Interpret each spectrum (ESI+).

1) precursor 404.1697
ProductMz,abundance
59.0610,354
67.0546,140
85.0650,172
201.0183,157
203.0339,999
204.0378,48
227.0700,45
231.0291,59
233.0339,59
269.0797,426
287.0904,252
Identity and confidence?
Tentatively CC=C(C)C(=O)OC(COc1c2occc2cc2ccc(=O)oc12)C(C)(C)O or a related isomer (C21H22O7, [M+NH4]+). Retention time: 576 s.

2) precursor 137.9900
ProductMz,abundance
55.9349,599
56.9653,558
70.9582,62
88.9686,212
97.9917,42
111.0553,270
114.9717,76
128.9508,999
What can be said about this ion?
Likely inorganic or metal-containing ion. Retention time: 578 s.

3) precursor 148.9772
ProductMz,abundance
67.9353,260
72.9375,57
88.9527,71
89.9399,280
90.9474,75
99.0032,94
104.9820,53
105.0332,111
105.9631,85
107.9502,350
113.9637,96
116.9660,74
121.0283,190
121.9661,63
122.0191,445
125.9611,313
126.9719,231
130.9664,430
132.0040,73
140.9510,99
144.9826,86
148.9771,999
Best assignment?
Likely inorganic or metal-containing ion. Retention time: 581 s.

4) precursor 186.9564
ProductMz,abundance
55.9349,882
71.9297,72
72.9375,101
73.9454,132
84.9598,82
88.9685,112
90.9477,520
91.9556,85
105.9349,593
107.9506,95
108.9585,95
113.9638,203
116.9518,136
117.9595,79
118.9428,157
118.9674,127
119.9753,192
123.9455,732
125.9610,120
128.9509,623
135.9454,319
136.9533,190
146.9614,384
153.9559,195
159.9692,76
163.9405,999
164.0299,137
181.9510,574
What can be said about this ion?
Likely inorganic or metal-containing ion. Retention time: 583 s.

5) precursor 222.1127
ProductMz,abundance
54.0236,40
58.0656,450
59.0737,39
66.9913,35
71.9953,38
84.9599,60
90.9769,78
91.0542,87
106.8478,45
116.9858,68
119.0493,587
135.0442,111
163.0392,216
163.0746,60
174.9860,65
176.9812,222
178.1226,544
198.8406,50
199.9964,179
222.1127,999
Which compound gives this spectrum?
Ion formula probably C12H16NO3+. Retention time: 584 s.

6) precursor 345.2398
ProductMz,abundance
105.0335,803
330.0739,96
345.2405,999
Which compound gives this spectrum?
Ion formula probably C20H34NaO3+. Another ion of the same compound would help confirm this. Retention time: 586 s.

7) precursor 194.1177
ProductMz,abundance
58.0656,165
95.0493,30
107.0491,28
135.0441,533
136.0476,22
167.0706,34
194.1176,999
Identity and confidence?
Tentatively (4-carboxyphenyl)methyl-trimethylazanium, C[N+](C)(C)Cc1ccc(C(=O)O)cc1 (C11H16NO2, [M]+). Retention time: 588 s.
Ranked candidates for C11H16NO2 [M]+: (4-carboxyphenyl)methyl-trimethylazanium, C[N+](C)(C)Cc1ccc(C(=O)O)cc1, p=57%; (3-carboxyphenyl)methyl-trimethylazanium, C[N+](C)(C)Cc1cccc(C(=O)O)c1, p=6%; not listed, p=37%

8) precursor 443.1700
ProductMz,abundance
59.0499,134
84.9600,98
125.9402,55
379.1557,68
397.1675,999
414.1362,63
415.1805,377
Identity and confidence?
Ion formula probably C24H27O8+. Another ion of the same compound would help confirm this. Retention time: 588 s.

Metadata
MS platform: Q-Exactive plus
Sample metadata: method: MS1 resolution 17K, TOP4; material: NIH standard mixture; run type: standard; dose: concentration level 2
Data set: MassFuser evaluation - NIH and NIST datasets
